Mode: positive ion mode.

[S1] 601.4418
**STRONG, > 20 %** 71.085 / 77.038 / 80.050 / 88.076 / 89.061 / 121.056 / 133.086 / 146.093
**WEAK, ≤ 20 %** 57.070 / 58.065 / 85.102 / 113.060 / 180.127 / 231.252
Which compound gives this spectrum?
Small ions: 113.060 C6H9O2+, 88.076 C4H10NO+, 85.102 C6H13+, 80.050 C5H6N+, 77.038 C6H5+, 71.085 C5H11+, 58.065 C3H8N+, 57.070 C4H9+. No formula scored well. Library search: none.

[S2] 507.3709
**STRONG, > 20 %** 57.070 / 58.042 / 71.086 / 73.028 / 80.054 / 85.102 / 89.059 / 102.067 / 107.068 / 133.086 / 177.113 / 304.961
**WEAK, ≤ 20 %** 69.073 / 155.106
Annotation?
Small ions: 133.086 C6H13O3+, 89.059 C4H9O2+, 73.028 C3H5O2+, 71.086 C5H11+, 57.070 C4H9+. Commonly read as 133.086 (polyethylene glycol unit), 89.059 (polyethylene glycol unit), though other structures fit. No formula scored well. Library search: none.

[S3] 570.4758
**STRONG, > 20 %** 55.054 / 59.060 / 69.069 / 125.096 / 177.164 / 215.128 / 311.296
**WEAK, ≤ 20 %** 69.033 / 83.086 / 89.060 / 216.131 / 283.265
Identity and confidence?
Small ions: 89.060 C4H9O2+, 83.086 C6H11+, 69.069 C5H9+, 69.033 C4H5O+, 59.060 C2H7N2+, 55.054 C4H7+. No formula scored well. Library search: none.

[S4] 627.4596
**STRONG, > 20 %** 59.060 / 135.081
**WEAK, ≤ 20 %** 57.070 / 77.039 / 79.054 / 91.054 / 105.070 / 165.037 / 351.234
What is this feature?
Small ions: 135.081 C9H11O+, 105.070 C8H9+, 59.060 C2H7N2+, 57.070 C4H9+. No formula scored well. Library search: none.

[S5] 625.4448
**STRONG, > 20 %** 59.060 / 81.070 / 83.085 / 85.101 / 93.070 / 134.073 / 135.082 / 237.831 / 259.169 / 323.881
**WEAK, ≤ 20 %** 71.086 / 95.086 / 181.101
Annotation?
Small ions: 95.086 C7H11+, 93.070 C7H9+, 85.101 C6H13+, 83.085 C6H11+, 81.070 C6H9+, 71.086 C5H11+, 59.060 C2H7N2+. No formula scored well. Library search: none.

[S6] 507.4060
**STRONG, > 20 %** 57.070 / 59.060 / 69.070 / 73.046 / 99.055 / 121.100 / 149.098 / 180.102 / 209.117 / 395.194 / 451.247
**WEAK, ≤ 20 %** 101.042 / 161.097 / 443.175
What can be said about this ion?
Small ions: 99.055 C4H7N2O+, 69.070 C5H9+, 59.060 C2H7N2+, 57.070 C4H9+. No formula scored well. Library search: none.

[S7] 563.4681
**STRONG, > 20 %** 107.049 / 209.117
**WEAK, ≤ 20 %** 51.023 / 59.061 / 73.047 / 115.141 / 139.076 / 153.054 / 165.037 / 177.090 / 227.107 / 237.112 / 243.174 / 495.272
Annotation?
Tentative formulas, best first: C35H63O5+, score 0.75. The first would be C35H62O5 as [M+H]+. Under C35H63O5+: main product ions: 243.174 C17H23O+, 237.112 C13H17O4+, 227.107 C15H15O2+, 209.117 C12H17O3+, 177.090 C11H13O2+, 153.054 C8H9O3+, 139.076 C8H11O2+, 107.049 C7H7O+, 51.023 C4H3+. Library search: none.

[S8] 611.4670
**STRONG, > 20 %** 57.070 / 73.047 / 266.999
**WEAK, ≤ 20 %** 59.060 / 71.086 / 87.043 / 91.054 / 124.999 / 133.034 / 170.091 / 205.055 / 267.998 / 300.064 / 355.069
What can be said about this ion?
Small ions: 91.054 C7H7+, 87.043 C4H7O2+, 71.086 C5H11+, 59.060 C2H7N2+, 57.070 C4H9+. No formula scored well. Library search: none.

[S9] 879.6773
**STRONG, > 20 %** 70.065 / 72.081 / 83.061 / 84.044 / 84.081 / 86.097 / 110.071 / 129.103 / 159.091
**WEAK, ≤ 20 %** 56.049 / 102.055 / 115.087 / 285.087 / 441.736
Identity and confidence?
Small ions: 159.091 C10H11N2+, 129.103 C6H13N2O+, 115.087 C5H11N2O+, 110.071 C5H8N3+, 102.055 C4H8NO2+, 86.097 C5H12N+, 84.081 C5H10N+, 84.044 C4H6NO+, 72.081 C4H10N+, 70.065 C4H8N+, 56.049 C3H6N+. Commonly read as 159.091 (tryptophan immonium), 110.071 (histidine immonium), 86.097 (leucine or isoleucine immonium), though other structures fit. No formula scored well. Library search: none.

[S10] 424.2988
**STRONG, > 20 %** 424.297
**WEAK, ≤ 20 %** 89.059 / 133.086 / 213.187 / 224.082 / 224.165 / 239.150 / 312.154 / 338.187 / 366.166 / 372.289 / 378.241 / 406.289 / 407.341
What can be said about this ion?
Small ions: 133.086 C6H13O3+, 89.059 C4H9O2+. Commonly read as 133.086 (polyethylene glycol unit), 89.059 (polyethylene glycol unit), though other structures fit. No formula scored well. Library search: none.

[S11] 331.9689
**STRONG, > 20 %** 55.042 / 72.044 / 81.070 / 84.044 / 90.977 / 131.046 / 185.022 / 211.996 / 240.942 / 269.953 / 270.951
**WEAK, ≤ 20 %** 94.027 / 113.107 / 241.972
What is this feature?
Small ions: 113.107 C6H13N2+, 84.044 C4H6NO+, 81.070 C6H9+, 72.044 C3H6NO+. Commonly read as 84.044 (glutamate or glutamine fragment), though other structures fit. No formula scored well. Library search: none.

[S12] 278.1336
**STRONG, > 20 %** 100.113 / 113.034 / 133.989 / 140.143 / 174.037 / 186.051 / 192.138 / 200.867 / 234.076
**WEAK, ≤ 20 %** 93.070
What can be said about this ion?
Small ions: 113.034 C4H5N2O2+, 100.113 C6H14N+, 93.070 C7H9+. No formula scored well. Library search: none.

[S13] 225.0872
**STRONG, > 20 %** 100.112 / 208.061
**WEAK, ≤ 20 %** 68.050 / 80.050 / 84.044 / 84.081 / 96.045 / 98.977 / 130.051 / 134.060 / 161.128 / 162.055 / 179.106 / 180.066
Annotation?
Composition C10H13N2O4+; not identified further.

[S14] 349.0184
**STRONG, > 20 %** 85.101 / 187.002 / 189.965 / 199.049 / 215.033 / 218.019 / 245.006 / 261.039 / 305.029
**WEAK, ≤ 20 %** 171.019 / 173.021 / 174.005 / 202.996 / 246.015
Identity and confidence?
Losses from the precursor: CO2 to 305.029. Small ions: 85.101 C6H13+. No formula scored well. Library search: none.

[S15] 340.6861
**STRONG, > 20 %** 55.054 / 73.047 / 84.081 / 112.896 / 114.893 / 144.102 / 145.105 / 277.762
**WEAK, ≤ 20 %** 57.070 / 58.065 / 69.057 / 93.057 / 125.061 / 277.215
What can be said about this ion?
Small ions: 84.081 C5H10N+, 58.065 C3H8N+, 57.070 C4H9+, 55.054 C4H7+. Commonly read as 84.081 (lysine or pipecolate immonium), though other structures fit. No formula scored well. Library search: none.

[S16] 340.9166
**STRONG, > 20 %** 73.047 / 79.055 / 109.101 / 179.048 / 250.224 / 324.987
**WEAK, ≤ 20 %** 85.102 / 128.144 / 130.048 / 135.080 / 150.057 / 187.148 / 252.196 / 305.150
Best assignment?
Small ions: 128.144 C8H18N+, 109.101 C8H13+, 85.102 C6H13+. No formula scored well. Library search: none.

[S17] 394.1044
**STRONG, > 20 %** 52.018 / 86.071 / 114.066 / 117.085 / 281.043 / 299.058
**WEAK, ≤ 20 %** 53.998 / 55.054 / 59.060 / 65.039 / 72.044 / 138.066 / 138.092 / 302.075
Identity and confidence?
Small ions: 138.092 C8H12NO+, 138.066 C6H8N3O+, 114.066 C4H8N3O+, 86.071 C3H8N3+, 72.044 C3H6NO+, 65.039 C5H5+, 59.060 C2H7N2+, 55.054 C4H7+, 52.018 C3H2N+. Tentative formulas, best first: C15H19F3N3O4S+, score 0.46. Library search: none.

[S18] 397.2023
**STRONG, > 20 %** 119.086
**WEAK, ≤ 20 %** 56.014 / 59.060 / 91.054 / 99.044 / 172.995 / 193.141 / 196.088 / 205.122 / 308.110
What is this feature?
Small ions: 119.086 C9H11+, 91.054 C7H7+, 56.014 C2H2NO+. No formula scored well. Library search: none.

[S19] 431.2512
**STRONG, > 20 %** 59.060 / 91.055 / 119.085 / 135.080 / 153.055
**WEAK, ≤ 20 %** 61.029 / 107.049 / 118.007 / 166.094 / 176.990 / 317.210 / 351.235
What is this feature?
Small ions: 153.055 C8H9O3+, 135.080 C9H11O+, 119.085 C9H11+, 91.055 C7H7+, 61.029 C2H5O2+, 59.060 C2H7N2+. Commonly read as 91.055 (benzyl or tropylium), though other structures fit. No formula scored well. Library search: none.

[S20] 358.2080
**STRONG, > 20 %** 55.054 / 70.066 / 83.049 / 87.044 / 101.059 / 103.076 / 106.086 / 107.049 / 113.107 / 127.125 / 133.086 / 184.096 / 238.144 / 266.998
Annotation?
Small ions: 133.086 C6H13O3+, 113.107 C6H13N2+, 107.049 C7H7O+, 106.086 C4H12NO2+, 103.076 C5H11O2+, 87.044 C4H7O2+, 83.049 C5H7O+, 70.066 C4H8N+, 55.054 C4H7+. Commonly read as 133.086 (polyethylene glycol unit), 70.066 (proline immonium), though other structures fit. Tentative formulas, best first: C14H32NO9+, score 0.20. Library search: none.

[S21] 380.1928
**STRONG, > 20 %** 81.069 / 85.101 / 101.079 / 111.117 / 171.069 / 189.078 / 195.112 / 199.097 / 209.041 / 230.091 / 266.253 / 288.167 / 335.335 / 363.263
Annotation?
Small ions: 111.117 C8H15+, 85.101 C6H13+, 81.069 C6H9+. No formula scored well. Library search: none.

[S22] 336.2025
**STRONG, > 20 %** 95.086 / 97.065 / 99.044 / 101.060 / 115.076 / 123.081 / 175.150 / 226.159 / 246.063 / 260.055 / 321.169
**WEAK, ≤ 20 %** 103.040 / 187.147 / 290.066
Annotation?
Ion formula probably C15H30NO7+. This spectrum alone may not be enough to confirm it. Confidence 0.67.
Peaks: 187.147 C14H19+ | 123.081 C8H11O+ | 103.040 C4H7O3+ | 101.060 C5H9O2+ | 99.044 C5H7O2+ | 97.065 C6H9O+ | 95.086 C7H11+

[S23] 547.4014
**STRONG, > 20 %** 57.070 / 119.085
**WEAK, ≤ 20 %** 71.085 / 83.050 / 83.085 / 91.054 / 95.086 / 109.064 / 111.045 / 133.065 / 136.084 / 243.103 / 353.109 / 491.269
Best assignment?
Small ions: 119.085 C9H11+, 111.045 C6H7O2+, 95.086 C7H11+, 91.054 C7H7+, 83.050 C5H7O+, 71.085 C5H11+, 57.070 C4H9+. No formula scored well. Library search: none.

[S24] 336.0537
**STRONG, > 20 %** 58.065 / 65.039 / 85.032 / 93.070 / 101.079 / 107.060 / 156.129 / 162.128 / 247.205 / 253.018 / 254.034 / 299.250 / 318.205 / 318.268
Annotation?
Small ions: 107.060 C6H7N2+, 93.070 C7H9+, 65.039 C5H5+, 58.065 C3H8N+. No formula scored well. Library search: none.

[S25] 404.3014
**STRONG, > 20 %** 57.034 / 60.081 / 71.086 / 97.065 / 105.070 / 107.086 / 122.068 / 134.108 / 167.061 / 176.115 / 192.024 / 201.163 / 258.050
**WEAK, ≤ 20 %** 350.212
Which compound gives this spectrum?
Small ions: 107.086 C8H11+, 105.070 C8H9+, 97.065 C6H9O+, 60.081 C3H10N+, 57.034 C3H5O+. No formula scored well. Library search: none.

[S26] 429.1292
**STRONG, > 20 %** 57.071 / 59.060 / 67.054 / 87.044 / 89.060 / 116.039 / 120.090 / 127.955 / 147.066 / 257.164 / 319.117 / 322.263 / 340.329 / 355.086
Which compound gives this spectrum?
Small ions: 89.060 C4H9O2+, 87.044 C4H7O2+, 67.054 C5H7+, 59.060 C2H7N2+. Commonly read as 89.060 (polyethylene glycol unit), though other structures fit. No formula scored well. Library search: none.

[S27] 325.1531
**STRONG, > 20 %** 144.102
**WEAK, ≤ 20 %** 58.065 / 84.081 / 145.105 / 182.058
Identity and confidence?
Small ions: 144.102 C7H14NO2+, 84.081 C5H10N+, 58.065 C3H8N+. Commonly read as 84.081 (lysine or pipecolate immonium), though other structures fit. No formula scored well. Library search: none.

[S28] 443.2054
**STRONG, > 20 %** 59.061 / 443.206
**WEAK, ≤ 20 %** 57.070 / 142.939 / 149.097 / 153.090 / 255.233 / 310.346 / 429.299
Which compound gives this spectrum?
Small ions: 59.061 C2H7N2+, 57.070 C4H9+. No formula scored well. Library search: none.

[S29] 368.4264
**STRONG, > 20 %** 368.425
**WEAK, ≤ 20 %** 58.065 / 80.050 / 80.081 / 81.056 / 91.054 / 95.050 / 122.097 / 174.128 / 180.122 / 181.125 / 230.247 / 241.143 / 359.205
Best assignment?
Ion formula probably C25H54N+.
